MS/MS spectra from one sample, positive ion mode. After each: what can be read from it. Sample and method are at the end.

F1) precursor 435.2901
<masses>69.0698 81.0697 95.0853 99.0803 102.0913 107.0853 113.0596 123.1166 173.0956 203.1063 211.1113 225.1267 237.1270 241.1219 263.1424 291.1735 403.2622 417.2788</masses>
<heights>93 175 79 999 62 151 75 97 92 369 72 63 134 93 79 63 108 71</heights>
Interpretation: Ion formula probably C29H39O3+. Another ion of the same compound would help confirm this. tR 435 s.
Fragment ions: 417.2788 C29H37O2+; 403.2622 C28H35O2+; 291.1735 C21H23O+; 263.1424 C19H19O+; 241.1219 C16H17O2+; 237.1270 C17H17O+; 225.1267 C16H17O+; 211.1113 C15H15O+; 203.1063 C13H15O2+; 173.0956 C12H13O+; 123.1166 C9H15+; 113.0596 C6H9O2+; 107.0853 C8H11+; 99.0803 C6H11O+; 95.0853 C7H11+; 81.0697 C6H9+; 69.0698 C5H9+

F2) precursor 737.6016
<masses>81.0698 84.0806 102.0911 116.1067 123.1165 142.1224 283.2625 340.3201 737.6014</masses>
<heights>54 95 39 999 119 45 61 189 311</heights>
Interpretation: Candidate ion formulas, none certain: C43H81N2O7+ (score 0.81, explains 92%). If C43H81N2O7+: assigned ions: 340.3201 C21H42NO2+, 283.2625 C18H35O2+, 142.1224 C8H16NO+, 123.1165 C9H15+, 116.1067 C6H14NO+, 84.0806 C5H10N+, 81.0698 C6H9+. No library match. tR 441 s.

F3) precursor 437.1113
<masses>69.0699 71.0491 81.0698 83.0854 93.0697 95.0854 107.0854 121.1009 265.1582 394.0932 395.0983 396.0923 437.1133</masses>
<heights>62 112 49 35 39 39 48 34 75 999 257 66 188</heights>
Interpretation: Likely formula C23H23ClO5 ([M+Na]+, ion C23H23ClNaO5+). Another ion of the same compound would help confirm this. tR 450 s.
Fragment ions: 437.1133 precursor; 394.0932 C21H20ClNaO4+•; 265.1582 C19H21O+; 107.0854 C8H11+; 81.0698 C6H9+; 71.0491 C4H7O+; 69.0699 C5H9+

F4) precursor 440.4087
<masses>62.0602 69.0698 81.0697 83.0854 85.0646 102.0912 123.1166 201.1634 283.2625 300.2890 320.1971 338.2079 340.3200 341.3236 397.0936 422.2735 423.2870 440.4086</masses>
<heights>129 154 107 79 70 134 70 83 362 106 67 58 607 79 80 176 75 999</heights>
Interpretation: Ion formula probably C27H54NO3+. tR 449 s.
Fragment ions: 440.4086 precursor; 340.3200 C21H42NO2+; 300.2890 C18H38NO2+; 283.2625 C18H35O2+; 201.1634 C15H21+; 123.1166 C9H15+; 102.0912 C5H12NO+; 85.0646 C5H9O+; 83.0854 C6H11+; 81.0697 C6H9+; 69.0698 C5H9+; 62.0602 C2H8NO+

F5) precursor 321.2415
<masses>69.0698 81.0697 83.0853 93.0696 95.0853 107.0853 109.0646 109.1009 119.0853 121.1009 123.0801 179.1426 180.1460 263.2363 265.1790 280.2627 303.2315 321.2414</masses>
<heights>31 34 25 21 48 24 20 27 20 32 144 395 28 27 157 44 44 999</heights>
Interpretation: Tentatively the lipid FA 20:4;O (C20H32O3, [M+H]+). tR 451 s.
Fragment ions: 321.2414 precursor; 303.2315 C20H31O2+; 265.1790 C16H25O3+; 263.2363 C18H31O+; 179.1426 C12H19O+; 123.0801 C8H11O+; 121.1009 C9H13+; 119.0853 C9H11+; 109.1009 C8H13+; 109.0646 C7H9O+; 107.0853 C8H11+; 95.0853 C7H11+; 93.0696 C7H9+; 83.0853 C6H11+; 81.0697 C6H9+; 69.0698 C5H9+

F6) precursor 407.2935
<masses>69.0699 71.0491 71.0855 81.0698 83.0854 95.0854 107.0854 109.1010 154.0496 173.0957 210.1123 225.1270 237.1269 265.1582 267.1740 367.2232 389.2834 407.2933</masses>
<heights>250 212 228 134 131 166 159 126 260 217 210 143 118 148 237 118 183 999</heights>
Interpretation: Ion formula C28H39O2+; adduct and structure open. Another ion of the same compound would help confirm this. tR 444 s.
Fragment ions: 407.2933 precursor; 389.2834 C28H37O+; 267.1740 C19H23O+; 265.1582 C19H21O+; 237.1269 C17H17O+; 225.1270 C16H17O+; 173.0957 C12H13O+; 109.1010 C8H13+; 107.0854 C8H11+; 95.0854 C7H11+; 83.0854 C6H11+; 81.0698 C6H9+; 71.0855 C5H11+; 71.0491 C4H7O+; 69.0699 C5H9+

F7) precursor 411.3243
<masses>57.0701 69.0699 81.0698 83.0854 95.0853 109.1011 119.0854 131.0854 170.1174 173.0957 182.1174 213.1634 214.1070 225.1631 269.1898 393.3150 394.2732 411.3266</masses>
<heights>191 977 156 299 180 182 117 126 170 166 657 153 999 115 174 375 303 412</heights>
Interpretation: Ion formula C28H43O2+; adduct and structure open. A better scan would help confirm this. tR 447 s.
Fragment ions: 411.3266 precursor; 393.3150 C28H41O+; 269.1898 C19H25O+; 225.1631 C17H21+; 213.1634 C16H21+; 173.0957 C12H13O+; 131.0854 C10H11+; 119.0854 C9H11+; 109.1011 C8H13+; 95.0853 C7H11+; 83.0854 C6H11+; 81.0698 C6H9+; 69.0699 C5H9+; 57.0701 C4H9+

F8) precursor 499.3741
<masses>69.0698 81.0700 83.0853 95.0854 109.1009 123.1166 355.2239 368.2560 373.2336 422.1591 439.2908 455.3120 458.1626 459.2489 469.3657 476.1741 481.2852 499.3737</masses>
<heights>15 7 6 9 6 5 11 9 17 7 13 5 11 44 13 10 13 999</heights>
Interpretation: Ion formula C30H52NaO4+; adduct and structure open. Another ion of the same compound would help confirm this. tR 453 s.

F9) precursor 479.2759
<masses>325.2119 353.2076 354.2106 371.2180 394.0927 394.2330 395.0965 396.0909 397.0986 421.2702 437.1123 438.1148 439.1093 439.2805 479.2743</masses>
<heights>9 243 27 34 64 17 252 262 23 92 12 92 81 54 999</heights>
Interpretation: Ion formula C28H40NaO5+; adduct and structure open. A better scan would help confirm this. tR 449 s.

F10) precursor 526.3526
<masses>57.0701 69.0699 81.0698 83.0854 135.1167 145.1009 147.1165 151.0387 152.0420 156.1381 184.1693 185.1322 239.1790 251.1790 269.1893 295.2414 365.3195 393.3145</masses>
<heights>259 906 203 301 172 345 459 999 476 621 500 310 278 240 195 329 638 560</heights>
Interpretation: Low-mass fragments fit 156.1381 C9H18NO+, 147.1165 C11H15+, 145.1009 C11H13+, 135.1167 C10H15+, 83.0854 C6H11+, 81.0698 C6H9+, 69.0699 C5H9+, 57.0701 C4H9+. No formula scored well. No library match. tR 447 s.

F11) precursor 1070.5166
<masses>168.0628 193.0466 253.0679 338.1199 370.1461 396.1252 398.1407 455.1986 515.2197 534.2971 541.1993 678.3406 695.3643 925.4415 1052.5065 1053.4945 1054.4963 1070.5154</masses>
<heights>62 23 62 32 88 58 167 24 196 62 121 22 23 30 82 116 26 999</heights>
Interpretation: Losses from the precursor: H2O to 1052.5065. No formula scored well. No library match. tR 455 s.

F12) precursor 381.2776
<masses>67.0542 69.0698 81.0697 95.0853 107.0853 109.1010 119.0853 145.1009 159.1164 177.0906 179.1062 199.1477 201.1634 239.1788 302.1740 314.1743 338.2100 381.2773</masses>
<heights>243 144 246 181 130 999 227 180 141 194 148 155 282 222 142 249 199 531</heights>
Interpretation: Likely formula C26H40O4 ([M+H-2H2O]+, ion C26H37O2+). Class: Prenol lipids. tR 441 s.
Structure candidates for C26H40O4 [M+H-2H2O]+, most likely first: COC1CC2C(C)(CCC23OC(C=C(C)C)CC3C)CC2C3C1=COC3CC2(C)O (0.11); something else (0.89)
Fragment ions: 381.2773 precursor; 239.1788 C18H23+; 201.1634 C15H21+; 199.1477 C15H19+; 179.1062 C11H15O2+; 177.0906 C11H13O2+; 159.1164 C12H15+; 145.1009 C11H13+; 119.0853 C9H11+; 109.1010 C8H13+; 107.0853 C8H11+; 95.0853 C7H11+; 81.0697 C6H9+; 69.0698 C5H9+; 67.0542 C5H7+

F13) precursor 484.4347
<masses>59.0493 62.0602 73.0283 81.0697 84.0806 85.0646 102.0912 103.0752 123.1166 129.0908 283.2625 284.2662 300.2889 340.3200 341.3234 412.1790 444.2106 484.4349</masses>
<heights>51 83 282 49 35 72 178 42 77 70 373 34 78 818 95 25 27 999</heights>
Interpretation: Ion formula probably C29H58NO4+. tR 438 s.
Fragment ions: 484.4349 precursor; 340.3200 C21H42NO2+; 300.2889 C18H38NO2+; 283.2625 C18H35O2+; 129.0908 C7H13O2+; 123.1166 C9H15+; 103.0752 C5H11O2+; 102.0912 C5H12NO+; 85.0646 C5H9O+; 84.0806 C5H10N+; 81.0697 C6H9+; 73.0283 C3H5O2+; 62.0602 C2H8NO+; 59.0493 C3H7O+

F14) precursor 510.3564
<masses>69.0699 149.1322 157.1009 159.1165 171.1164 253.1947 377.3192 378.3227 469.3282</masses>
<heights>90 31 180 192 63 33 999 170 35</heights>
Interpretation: Ion formula probably C32H48NO4+. tR 443 s.
Fragment ions: 377.3192 C28H41+; 171.1164 C13H15+; 159.1165 C12H15+; 157.1009 C12H13+; 69.0699 C5H9+

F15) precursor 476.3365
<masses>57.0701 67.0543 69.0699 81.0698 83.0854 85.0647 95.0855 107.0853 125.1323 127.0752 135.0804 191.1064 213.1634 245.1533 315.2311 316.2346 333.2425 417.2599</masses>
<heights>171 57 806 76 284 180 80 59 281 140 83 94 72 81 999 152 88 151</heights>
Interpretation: Ion formula probably C28H46NO5+. tR 454 s.
Fragment ions: 333.2425 C21H33O3+; 315.2311 C21H31O2+; 245.1533 C16H21O2+; 213.1634 C16H21+; 191.1064 C12H15O2+; 135.0804 C9H11O+; 127.0752 C7H11O2+; 125.1323 C9H17+; 107.0853 C8H11+; 95.0855 C7H11+; 85.0647 C5H9O+; 83.0854 C6H11+; 81.0698 C6H9+; 69.0699 C5H9+; 67.0543 C5H7+; 57.0701 C4H9+

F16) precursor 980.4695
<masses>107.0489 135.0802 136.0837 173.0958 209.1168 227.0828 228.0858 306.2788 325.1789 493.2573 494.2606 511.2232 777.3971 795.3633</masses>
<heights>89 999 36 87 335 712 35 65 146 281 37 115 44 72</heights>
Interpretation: Low-mass fragments fit 135.0802 C9H11O+, 107.0489 C7H7O+. No formula scored well. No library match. tR 454 s.

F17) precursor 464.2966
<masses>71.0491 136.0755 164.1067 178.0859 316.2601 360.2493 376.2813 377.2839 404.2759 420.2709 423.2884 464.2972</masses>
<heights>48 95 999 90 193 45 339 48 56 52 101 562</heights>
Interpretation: Low-mass fragments fit 164.1067 C10H14NO+, 136.0755 C8H10NO+. No formula scored well. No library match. tR 437 s.

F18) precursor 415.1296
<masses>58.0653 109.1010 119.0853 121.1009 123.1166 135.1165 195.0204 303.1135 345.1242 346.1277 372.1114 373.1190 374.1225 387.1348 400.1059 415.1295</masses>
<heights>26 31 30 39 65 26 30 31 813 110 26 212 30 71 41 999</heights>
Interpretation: Likely formula C23H23ClO5 ([M+H]+, ion C23H24ClO5+). tR 449 s.
Structure candidates for C23H23ClO5 [M+H]+, most likely first: CCC(C)C=C(C)C=CC1=CC2=C(Cl)C3=C(C(C)=O)C(=O)OC3(C)C(=O)C2=CO1 (0.20); Rubrorotiorin, CCC(C)C=C(C)C=CC1=CC2=C(Cl)C(=O)C3(C)OC(=O)C(C(C)=O)=C3C2=CO1 (0.19); something else (0.61)
Fragment ions: 415.1295 precursor; 387.1348 C22H24ClO4+; 373.1190 C21H22ClO4+; 345.1242 C20H22ClO3+; 123.1166 C9H15+; 121.1009 C9H13+

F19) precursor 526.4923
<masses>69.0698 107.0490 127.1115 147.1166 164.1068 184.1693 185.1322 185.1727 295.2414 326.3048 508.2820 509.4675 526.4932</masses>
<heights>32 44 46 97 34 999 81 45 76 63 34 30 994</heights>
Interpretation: Ion formula probably C31H64N3O3+. tR 439 s.
Structure candidates for C31H63N3O3 [M+H]+, most likely first: CCCCCCCC(=O)NCCCNCCCCNC(=O)CCCCCCCCCCCCCCCO (in silico) (0.06); CCCCCCCCCCCCCC(O)CC(=O)NCCCCNCCCNC(=O)CCCCCCC (in silico) (0.04); something else (0.90)
Fragment ions: 526.4932 precursor; 326.3048 C20H40NO2+; 185.1322 C14H17+; 184.1693 C11H22NO+; 147.1166 C11H15+; 127.1115 C8H15O+; 107.0490 C7H7O+

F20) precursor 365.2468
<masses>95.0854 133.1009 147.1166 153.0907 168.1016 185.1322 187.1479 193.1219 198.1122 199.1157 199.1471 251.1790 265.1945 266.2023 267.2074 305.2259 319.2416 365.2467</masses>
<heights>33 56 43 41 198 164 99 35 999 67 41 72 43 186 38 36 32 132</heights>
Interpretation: Ion formula probably C25H33O2+. Much of the strong signal is not assigned to this ion. tR 444 s.

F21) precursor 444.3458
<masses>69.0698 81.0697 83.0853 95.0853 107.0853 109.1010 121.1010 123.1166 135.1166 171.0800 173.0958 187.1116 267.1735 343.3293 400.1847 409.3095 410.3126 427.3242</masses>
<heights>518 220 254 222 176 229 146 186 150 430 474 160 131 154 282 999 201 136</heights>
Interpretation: Ion formula probably C28H46NO3+. tR 441 s.
Fragment ions: 409.3095 C28H41O2+; 187.1116 C13H15O+; 173.0958 C12H13O+; 171.0800 C12H11O+; 135.1166 C10H15+; 123.1166 C9H15+; 121.1010 C9H13+; 109.1010 C8H13+; 107.0853 C8H11+; 95.0853 C7H11+; 83.0853 C6H11+; 81.0697 C6H9+; 69.0698 C5H9+

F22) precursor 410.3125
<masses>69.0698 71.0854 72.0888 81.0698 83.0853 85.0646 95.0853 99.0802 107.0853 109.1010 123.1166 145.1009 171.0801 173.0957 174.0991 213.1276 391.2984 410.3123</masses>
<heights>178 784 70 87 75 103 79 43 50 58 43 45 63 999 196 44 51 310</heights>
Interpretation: Ion formula C28H41O2+; adduct and structure open. What was isolated is the M+1 isotope of that ion. tR 451 s.

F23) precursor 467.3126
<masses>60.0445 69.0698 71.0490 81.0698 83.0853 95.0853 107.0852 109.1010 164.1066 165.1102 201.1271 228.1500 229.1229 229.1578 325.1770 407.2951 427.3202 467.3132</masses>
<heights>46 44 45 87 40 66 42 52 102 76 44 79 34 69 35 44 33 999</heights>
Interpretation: Ion formula probably C30H43O4+. A better scan would help confirm this. tR 436 s.
Fragment ions: 467.3132 precursor; 407.2951 C28H39O2+; 229.1578 C16H21O+; 229.1229 C15H17O2+; 228.1500 C16H20O+•; 201.1271 C14H17O+; 109.1010 C8H13+; 107.0852 C8H11+; 95.0853 C7H11+; 83.0853 C6H11+; 81.0698 C6H9+; 71.0490 C4H7O+; 69.0698 C5H9+

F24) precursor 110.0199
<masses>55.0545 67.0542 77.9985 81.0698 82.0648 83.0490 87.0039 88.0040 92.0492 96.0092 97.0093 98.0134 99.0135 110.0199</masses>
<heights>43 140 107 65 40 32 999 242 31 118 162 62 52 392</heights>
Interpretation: Likely magnesium adduct ion: MgC2H4N3O+. A better scan would help confirm this. tR 440 s.

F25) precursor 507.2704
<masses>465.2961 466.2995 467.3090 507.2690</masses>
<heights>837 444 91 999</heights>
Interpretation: Ion formula C29H40NaO6+; adduct and structure open. Another ion of the same compound would help confirm this. Much of the strong signal is not assigned to this ion. tR 453 s.

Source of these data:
Species: Alternaria
MS platform: Q Exactive
Sample: method: C18 reverse phase, positive ESI, Q Exactive; time: 3 weeks; extract: ethyl acetate; material: fungal culture extract
Project: Chemical and Genetic Fungal Diversity
